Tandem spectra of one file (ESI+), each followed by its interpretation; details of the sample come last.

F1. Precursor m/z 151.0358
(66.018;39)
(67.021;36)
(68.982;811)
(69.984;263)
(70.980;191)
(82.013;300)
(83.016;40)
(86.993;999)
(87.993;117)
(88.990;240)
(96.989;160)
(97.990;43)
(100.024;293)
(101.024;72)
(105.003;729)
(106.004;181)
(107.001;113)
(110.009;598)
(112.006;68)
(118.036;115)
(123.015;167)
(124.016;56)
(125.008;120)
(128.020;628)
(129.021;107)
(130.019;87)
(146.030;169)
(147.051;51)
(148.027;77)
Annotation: Reads as magnesium adduct ion (MgC5H7N2O2+). Retention 0.2 min.

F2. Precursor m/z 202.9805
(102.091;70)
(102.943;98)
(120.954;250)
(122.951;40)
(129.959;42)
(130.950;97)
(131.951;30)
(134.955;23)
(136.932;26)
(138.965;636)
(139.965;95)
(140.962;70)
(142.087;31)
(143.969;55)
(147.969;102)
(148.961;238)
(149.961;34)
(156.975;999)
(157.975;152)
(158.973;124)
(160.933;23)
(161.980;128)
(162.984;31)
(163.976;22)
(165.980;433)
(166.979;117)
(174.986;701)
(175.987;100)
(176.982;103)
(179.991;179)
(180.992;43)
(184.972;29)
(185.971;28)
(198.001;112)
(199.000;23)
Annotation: Reads as inorganic or metal-containing ion. Retention 0.2 min.

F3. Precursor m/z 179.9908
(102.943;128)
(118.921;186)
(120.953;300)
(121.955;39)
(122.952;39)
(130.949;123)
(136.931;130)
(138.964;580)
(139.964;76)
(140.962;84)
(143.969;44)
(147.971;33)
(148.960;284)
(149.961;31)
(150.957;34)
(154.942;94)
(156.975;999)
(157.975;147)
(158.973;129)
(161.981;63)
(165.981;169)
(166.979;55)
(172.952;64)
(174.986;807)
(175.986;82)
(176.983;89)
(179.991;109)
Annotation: Reads as inorganic or metal-containing ion. Retention 0.3 min.

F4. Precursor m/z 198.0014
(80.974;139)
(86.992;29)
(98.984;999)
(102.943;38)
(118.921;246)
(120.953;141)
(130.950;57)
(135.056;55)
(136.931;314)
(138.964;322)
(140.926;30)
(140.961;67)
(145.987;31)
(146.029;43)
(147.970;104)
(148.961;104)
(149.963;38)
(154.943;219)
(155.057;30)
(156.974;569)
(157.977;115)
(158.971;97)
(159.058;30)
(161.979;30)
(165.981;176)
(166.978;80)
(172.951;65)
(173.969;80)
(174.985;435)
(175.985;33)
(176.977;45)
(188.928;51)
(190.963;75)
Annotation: Reads as inorganic or metal-containing ion. Retention 0.3 min.

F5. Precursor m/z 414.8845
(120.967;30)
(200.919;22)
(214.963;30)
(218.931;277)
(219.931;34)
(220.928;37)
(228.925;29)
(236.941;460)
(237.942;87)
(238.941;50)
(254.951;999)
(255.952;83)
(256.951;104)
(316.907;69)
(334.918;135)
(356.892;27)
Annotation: Reads as inorganic or metal-containing ion. Retention 0.3 min.

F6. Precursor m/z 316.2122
(81.071;224) [C6H9+]
(84.080;52) [C5H10N+]
(95.085;77) [C7H11+]
(102.091;999) [C5H12NO+]
(103.095;80)
(115.039;120) [C5H7O3+]
(123.118;356) [C9H15+]
(128.108;107) [C7H14NO+]
(133.103;46)
(139.006;80)
(175.027;49)
(316.215;110) [C16H30NO5+ precursor]
Annotation: C16H30NO5+; most likely C16H29NO5 as [M+H]+. No structure assigned. Likely class: Fatty Acyls. Retention 2.5 min.
Possible structures for C16H29NO5 [M+H]+ (probability): COC(=O)CCC(=O)OCCN1C(C)(C)CC(O)CC1(C)C (0.11) | CC1(C)CC(OC(=O)CCCC(=O)O)CC(C)(C)N1CCO (in silico) (0.03) | COC(=O)CCC(=O)OC1CC(C)(C)N(CCO)C(C)(C)C1 (in silico) (0.03) | not listed (0.83)

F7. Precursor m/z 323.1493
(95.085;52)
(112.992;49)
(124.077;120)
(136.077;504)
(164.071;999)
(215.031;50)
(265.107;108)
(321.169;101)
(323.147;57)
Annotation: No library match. Formula: undetermined. Low-mass fragments fit 136.077 C8H10NO+, 95.085 C7H11+. Possible markers: 136.077 (tyrosine immonium). Retention 3.2 min.

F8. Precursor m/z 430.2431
(81.069;59) [C6H9+]
(84.083;40)
(99.043;69) [C5H7O2+]
(115.038;110) [C5H7O3+]
(123.040;39)
(123.117;47) [C9H15+]
(124.121;47)
(157.019;41)
(159.065;332) [C7H11O4+]
(160.074;36)
(216.123;999) [C10H18NO4+]
(217.125;92)
(242.143;69)
(369.122;37)
Annotation: [M+H]+ of C21H35NO8, probably COC(=O)CCC(=O)OCCN1C(C)(C)CC(OC(=O)CCC(=O)OC)CC1(C)C. Retention 3.5 min.
Possible structures for C21H35NO8 [M+H]+ (probability): COC(=O)CCC(=O)OCCN1C(C)(C)CC(OC(=O)CCC(=O)OC)CC1(C)C (0.77) | not listed (0.23)

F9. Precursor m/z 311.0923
(107.049;52) [C7H7O+]
(119.049;23)
(121.029;28)
(145.064;77)
(147.045;50) [C9H7O2+]
(171.048;22)
(178.074;20)
(181.079;23)
(190.078;22)
(191.089;23)
(195.079;39)
(202.079;22)
(209.096;48) [C15H13O+]
(210.067;27)
(211.076;40) [C14H11O2+]
(219.081;136) [C16H11O+]
(220.086;21)
(221.096;73) [C16H13O+]
(223.072;24)
(229.076;45)
(231.078;40)
(235.073;58)
(237.092;113) [C16H13O2+]
(247.076;999) [C17H11O2+]
(248.079;188)
(249.087;50)
(263.076;23)
(265.087;141) [C17H13O3+]
(275.070;38)
(276.077;23)
(293.080;43) [C18H13O4+]
(311.091;61) [C18H15O5+ precursor]
Annotation: C18H15O5+; most likely C18H14O5 as [M+H]+. No structure assigned. Retention 3.5 min.

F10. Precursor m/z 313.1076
(107.049;95) [C7H7O+]
(119.047;42)
(131.050;38)
(145.066;68)
(169.064;29)
(173.059;144) [C11H9O2+]
(174.064;34)
(178.078;30)
(179.086;110) [C14H11+]
(183.081;65) [C13H11O+]
(193.102;75) [C15H13+]
(197.096;107) [C14H13O+]
(198.099;23)
(207.080;216) [C15H11O+]
(208.080;49)
(210.067;192)
(211.073;40)
(221.097;460) [C16H13O+]
(222.098;79)
(223.077;29)
(225.092;489) [C15H13O2+]
(226.094;94)
(231.082;50) [C17H11O+]
(239.105;57) [C16H15O2+]
(240.113;25)
(249.091;690) [C17H13O2+]
(250.095;135)
(253.085;122) [C16H13O3+]
(254.088;34)
(267.102;999) [C17H15O3+]
(268.107;146)
(271.097;69) [C16H15O4+]
(277.085;201) [C18H13O3+]
(278.088;55)
(295.097;216) [C18H15O4+]
(296.101;46)
Annotation: C18H17O5+; most likely C18H16O5 as [M+H]+. No structure assigned. Retention 3.7 min.

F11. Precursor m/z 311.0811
(92.049;120) [C6H6N+]
(108.045;368) [C6H6NO+]
(127.050;26)
(141.053;47)
(154.062;91) [C6H8N3O2+]
(155.069;74)
(156.012;362) [C6H6NO2S+]
(156.077;999) [C6H10N3O2+]
(157.049;29)
(157.080;52)
(173.058;97)
(218.023;92) [C6H8N3O4S+]
(230.080;40)
(245.103;126) [C12H13N4O2+]
(311.082;166) [C12H15N4O4S+ precursor]
Annotation: [M+H]+ of C12H14N4O4S, probably Sulfadimethoxine, COc1cc(NS(=O)(=O)c2ccc(N)cc2)nc(OC)n1. Likely class: Benzene and substituted derivatives. Retention 3.9 min.
Possible structures for C12H14N4O4S [M+H]+ (probability): Sulfadimethoxine, COc1cc(NS(=O)(=O)c2ccc(N)cc2)nc(OC)n1 (0.79) | sulphamoprine, COc1cc(OC)nc(NS(=O)(=O)c2ccc(N)cc2)n1 (0.09) | Sulfadoxine, COc1ncnc(NS(=O)(=O)c2ccc(N)cc2)c1OC (0.05) | not listed (0.07)

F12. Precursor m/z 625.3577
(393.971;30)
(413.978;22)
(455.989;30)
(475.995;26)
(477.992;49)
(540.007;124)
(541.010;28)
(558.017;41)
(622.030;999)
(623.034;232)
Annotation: Ion formula probably C34H49N4O7+. A better scan would help confirm this. Much of the strong signal is not assigned to this ion. Retention 4.2 min.

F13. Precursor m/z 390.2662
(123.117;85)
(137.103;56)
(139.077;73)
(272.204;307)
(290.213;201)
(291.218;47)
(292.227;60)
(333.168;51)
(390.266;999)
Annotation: Ion formula probably C23H36NO4+. A better scan would help confirm this. Retention 4.5 min.

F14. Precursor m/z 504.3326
(121.102;36) [C9H13+]
(123.041;91)
(123.083;29)
(181.085;35)
(197.077;29)
(203.108;36) [C13H15O2+]
(223.098;44)
(237.109;26)
(246.149;43) [C15H20NO2+]
(255.122;36)
(386.272;67) [C24H36NO3+]
(404.282;94) [C24H38NO4+]
(504.333;999) [C27H47NNaO6+ precursor]
Annotation: Ion formula probably C27H47NNaO6+. A better scan would help confirm this. Retention 4.8 min.

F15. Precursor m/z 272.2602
(72.081;50) [C4H10N+]
(86.062;62)
(88.076;105) [C4H10NO+]
(93.072;47)
(100.077;87) [C5H10NO+]
(102.092;59) [C5H12NO+]
(137.100;77)
(145.103;61)
(195.102;52)
(254.250;999) [C16H32NO+]
(255.252;72)
(256.268;83)
(272.264;162)
Annotation: C16H34NO2+; most likely C16H33NO2 as [M+H]+. No structure assigned. Retention 5.4 min.
Possible structures for C16H33NO2 [M+H]+ (probability): CCCCCCCCCCCCN1CCOC(O)C1 (in silico) (0.11) | not listed (0.89)

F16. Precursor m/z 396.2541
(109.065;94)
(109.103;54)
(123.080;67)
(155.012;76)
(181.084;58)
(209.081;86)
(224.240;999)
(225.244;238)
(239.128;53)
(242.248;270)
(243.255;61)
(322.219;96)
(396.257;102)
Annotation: C18H39NO6P+; most likely C18H38NO6P as [M+H]+. No structure assigned. Much of the strong signal is not assigned to this ion. Retention 5.7 min.

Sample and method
Organism: Ceratotherium simum simum
Instrument: maXis
Preparation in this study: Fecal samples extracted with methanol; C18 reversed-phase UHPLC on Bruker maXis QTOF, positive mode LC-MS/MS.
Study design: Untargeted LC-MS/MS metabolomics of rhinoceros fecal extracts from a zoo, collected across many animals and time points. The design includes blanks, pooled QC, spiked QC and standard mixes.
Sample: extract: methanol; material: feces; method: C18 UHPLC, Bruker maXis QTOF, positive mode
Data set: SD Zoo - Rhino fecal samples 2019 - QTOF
Tags: rhino, transition, fecal metabolome
Repository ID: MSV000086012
